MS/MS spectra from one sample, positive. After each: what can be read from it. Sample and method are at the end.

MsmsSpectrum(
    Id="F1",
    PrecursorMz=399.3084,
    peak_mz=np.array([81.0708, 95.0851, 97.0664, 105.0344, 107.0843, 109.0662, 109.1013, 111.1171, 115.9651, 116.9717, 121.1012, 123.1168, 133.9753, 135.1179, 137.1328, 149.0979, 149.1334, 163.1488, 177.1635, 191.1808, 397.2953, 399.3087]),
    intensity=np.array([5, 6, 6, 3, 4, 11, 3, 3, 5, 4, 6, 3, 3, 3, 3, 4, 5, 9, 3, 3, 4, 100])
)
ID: Tentative formulas, best first: C23H43O5+ (81% of fragment height). If right, neutral C23H42O5, [M+H]+. Under C23H43O5+: peaks explained: 191.1808 C14H23+, 177.1635 C13H21+, 163.1488 C12H19+, 149.1334 C11H17+, 137.1328 C10H17+, 135.1179 C10H15+, 123.1168 C9H15+, 121.1012 C9H13+, 111.1171 C8H15+, 109.1013 C8H13+, 109.0662 C7H9O+, 107.0843 C8H11+, 105.0344 C7H5O+, 97.0664 C6H9O+, 95.0851 C7H11+, 81.0708 C6H9+. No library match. Eluted at 10.5 min.

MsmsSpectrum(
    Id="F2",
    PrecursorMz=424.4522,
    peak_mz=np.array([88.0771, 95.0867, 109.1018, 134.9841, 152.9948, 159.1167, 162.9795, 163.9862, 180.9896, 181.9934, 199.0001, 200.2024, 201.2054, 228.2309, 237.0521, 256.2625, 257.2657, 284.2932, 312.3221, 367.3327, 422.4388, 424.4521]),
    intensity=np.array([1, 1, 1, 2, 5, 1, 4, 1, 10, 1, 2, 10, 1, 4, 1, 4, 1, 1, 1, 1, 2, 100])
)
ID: Ion formula C28H58NO+; adduct and structure open. A better scan would help confirm this. Eluted at 10.9 min.

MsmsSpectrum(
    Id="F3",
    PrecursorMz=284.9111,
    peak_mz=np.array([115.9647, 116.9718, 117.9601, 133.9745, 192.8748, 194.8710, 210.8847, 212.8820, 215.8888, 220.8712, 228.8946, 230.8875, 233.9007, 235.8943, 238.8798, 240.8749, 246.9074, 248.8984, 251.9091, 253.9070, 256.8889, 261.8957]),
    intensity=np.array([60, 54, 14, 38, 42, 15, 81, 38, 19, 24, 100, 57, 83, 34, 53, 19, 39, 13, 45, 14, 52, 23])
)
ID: Reads as inorganic or metal-containing ion. (p = 0.80). Eluted at 10.9 min.

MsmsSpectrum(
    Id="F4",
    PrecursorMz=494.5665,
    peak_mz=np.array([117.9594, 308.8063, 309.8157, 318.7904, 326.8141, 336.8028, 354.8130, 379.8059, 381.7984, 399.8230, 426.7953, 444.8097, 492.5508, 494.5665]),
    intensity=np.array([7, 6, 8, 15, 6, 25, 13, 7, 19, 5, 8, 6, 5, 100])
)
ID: Reads as inorganic or metal-containing ion. (p = 0.80). Eluted at 11.1 min.

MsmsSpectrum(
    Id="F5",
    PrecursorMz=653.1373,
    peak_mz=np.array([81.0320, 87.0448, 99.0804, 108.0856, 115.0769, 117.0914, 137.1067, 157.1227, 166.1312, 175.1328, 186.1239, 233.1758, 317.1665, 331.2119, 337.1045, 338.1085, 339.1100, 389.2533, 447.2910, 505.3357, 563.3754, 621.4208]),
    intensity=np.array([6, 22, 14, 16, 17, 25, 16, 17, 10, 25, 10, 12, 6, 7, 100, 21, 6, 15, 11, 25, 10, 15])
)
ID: Fragments with one fitting formula: 115.0769 C6H11O2+, 87.0448 C4H7O2+. No confident formula. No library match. Eluted at 11.3 min.

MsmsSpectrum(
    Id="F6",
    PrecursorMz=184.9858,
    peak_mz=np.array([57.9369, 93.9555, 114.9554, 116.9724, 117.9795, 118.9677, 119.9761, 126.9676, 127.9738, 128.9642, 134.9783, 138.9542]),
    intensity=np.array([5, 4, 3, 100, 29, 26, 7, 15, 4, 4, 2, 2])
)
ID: Reads as inorganic or metal-containing ion. (p = 0.80). Eluted at 11.3 min.

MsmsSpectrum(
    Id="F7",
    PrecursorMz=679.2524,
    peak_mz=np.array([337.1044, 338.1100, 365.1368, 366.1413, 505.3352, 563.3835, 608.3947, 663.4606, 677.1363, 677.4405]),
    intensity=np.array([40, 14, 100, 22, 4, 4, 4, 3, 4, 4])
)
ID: Tentative formulas, best first: C40H39O10+ (68% of fragment height). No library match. Eluted at 11.3 min.

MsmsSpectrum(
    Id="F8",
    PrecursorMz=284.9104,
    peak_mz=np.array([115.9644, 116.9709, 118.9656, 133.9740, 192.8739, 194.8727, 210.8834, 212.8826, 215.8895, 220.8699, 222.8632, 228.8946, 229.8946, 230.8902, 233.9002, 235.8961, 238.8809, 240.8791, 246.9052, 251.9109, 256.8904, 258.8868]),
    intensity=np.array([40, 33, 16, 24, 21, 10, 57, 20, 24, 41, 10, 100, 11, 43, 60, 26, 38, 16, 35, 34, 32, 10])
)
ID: Reads as inorganic or metal-containing ion. (p = 0.80). Eluted at 11.5 min.

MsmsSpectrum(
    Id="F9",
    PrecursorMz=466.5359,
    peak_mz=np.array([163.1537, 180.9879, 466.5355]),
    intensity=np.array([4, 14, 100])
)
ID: Best ion formula, uncertain: C32H68N+. A better scan would help confirm this. Eluted at 11.6 min.

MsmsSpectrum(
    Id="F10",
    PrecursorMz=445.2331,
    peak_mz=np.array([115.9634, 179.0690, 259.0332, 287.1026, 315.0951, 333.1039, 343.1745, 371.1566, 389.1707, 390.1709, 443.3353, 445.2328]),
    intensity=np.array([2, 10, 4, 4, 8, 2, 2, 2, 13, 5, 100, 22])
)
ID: Best ion formula, uncertain: C20H39NaO7P+. Some main peaks are unassigned, so the spectrum may be mixed. Eluted at 11.8 min.

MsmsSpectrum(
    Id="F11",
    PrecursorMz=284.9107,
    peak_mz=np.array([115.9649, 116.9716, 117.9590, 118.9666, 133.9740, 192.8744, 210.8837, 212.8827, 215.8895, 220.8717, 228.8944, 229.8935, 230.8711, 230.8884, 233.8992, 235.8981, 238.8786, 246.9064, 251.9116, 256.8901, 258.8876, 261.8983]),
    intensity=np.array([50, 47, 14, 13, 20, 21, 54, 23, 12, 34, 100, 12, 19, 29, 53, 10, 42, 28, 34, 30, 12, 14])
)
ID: Reads as inorganic or metal-containing ion. (p = 0.80). Eluted at 12.0 min.

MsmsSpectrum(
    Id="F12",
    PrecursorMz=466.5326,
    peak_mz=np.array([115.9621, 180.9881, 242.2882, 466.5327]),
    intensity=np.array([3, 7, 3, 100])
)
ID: Best ion formula, uncertain: C32H68N+. Eluted at 12.0 min.

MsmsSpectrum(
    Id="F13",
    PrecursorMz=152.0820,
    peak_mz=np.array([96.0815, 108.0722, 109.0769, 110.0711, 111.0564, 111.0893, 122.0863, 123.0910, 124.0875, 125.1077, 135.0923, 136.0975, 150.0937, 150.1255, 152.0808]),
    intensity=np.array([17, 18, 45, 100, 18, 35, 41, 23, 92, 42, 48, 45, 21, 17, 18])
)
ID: Likely formula C7H9N3O ([M+H]+, ion C7H10N3O+). Eluted at 12.1 min.

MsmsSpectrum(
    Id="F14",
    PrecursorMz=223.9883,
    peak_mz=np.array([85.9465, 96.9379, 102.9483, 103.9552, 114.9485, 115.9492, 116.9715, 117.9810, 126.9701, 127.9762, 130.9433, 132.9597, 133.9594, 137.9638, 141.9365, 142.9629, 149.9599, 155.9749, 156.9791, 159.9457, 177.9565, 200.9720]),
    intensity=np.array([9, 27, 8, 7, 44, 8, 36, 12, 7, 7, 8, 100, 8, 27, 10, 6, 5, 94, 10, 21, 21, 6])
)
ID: Reads as inorganic or metal-containing ion. (p = 0.80). Eluted at 12.1 min.

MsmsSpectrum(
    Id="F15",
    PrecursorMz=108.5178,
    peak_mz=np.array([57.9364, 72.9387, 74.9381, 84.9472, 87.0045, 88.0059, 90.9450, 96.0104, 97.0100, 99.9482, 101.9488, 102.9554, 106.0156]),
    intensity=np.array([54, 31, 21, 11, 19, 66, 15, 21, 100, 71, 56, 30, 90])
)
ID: Reads as inorganic or metal-containing ion. A better scan would help confirm this. (p = 0.78). Eluted at 12.2 min.

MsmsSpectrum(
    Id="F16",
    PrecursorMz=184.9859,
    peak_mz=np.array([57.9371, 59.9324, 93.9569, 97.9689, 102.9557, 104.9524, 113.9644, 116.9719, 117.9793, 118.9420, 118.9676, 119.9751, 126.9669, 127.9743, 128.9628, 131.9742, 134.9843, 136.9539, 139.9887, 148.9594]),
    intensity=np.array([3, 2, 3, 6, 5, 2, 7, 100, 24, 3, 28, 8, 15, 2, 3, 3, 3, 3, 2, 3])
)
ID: Reads as inorganic or metal-containing ion. (p = 0.80). Eluted at 12.2 min.

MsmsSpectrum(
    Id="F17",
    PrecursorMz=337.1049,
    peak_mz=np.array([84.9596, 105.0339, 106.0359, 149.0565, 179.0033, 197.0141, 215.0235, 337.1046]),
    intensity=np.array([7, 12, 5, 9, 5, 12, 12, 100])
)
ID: Best ion formula, uncertain: C18H18NaO5+. Eluted at 12.3 min.

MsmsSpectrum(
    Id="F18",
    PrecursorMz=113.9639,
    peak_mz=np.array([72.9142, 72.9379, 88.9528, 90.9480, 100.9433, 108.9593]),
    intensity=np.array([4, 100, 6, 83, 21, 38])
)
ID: Reads as inorganic or metal-containing ion. (p = 0.80). Eluted at 12.4 min.

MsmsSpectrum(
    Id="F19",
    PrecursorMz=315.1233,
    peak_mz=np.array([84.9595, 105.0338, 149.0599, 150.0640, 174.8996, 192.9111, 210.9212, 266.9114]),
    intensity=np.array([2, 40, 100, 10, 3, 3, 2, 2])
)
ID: [M+H]+ of C18H18O5; probably Diethylene glycol dibenzoate, O=C(OCCOCCOC(=O)c1ccccc1)c1ccccc1 or a near isomer. (p = 0.89). Eluted at 12.4 min.
Possible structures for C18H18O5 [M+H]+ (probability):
  0.45 Diethylene glycol dibenzoate, O=C(OCCOCCOC(=O)c1ccccc1)c1ccccc1
  0.55 not listed
Peaks:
  149.0599 C9H9O2+
  105.0338 C7H5O+

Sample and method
Sample origin: Homo sapiens
Acquired on: maXis
Study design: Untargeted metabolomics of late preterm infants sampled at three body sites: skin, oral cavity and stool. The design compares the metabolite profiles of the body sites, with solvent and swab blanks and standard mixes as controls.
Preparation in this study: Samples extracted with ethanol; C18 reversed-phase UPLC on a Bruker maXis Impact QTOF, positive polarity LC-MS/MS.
Material: oral cavity swab
Method: C18 RP-UPLC maXis Impact positive mode
Clinical group: healthy late preterm infant
